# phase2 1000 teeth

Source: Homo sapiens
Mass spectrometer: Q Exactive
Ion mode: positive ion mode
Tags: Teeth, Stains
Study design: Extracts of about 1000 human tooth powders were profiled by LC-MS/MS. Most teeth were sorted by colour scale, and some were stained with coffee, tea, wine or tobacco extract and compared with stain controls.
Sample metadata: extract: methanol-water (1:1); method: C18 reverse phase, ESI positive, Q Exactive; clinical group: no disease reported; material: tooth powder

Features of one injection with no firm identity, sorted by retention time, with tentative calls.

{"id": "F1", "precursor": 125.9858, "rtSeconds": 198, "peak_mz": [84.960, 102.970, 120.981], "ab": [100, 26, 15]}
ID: Likely calcium adduct ion: CaC3H4NO2+.

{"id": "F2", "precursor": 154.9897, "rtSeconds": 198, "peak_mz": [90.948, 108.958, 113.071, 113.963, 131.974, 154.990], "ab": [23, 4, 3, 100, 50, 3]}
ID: Likely inorganic or metal-containing ion.

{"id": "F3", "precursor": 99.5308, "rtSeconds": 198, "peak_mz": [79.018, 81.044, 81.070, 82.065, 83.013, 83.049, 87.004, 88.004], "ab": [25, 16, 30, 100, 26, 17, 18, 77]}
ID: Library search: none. No formula scored well.

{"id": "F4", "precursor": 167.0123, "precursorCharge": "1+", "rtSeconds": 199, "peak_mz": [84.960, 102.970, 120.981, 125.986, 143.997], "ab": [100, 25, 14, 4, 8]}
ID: Likely inorganic or metal-containing ion.

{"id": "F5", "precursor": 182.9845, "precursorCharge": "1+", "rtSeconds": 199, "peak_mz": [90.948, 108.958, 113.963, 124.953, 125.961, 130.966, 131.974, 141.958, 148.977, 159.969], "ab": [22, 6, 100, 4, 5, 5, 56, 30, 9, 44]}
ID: Likely inorganic or metal-containing ion.

{"id": "F6", "precursor": 225.1480, "precursorCharge": "1+", "rtSeconds": 199, "peak_mz": [81.070, 95.085, 109.101, 121.101, 137.132, 147.055, 165.091, 165.127, 179.060, 207.055], "ab": [15, 35, 20, 14, 39, 19, 14, 32, 51, 100], "assignment": ["C6H9+", "C7H11+", "C8H13+", "C9H13+", "C10H17+", "", "C10H13O2+", "C11H17O+", "", ""]}
ID: Likely formula C13H20O3 ([M+H]+, ion C13H21O3+).

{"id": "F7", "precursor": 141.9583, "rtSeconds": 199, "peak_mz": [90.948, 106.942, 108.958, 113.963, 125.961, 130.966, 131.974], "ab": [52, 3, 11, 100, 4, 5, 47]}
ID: Likely inorganic or metal-containing ion.

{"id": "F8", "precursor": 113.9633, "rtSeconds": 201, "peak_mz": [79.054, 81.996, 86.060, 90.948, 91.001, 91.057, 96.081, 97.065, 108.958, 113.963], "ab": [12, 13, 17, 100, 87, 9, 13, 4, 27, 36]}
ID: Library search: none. No formula scored well.
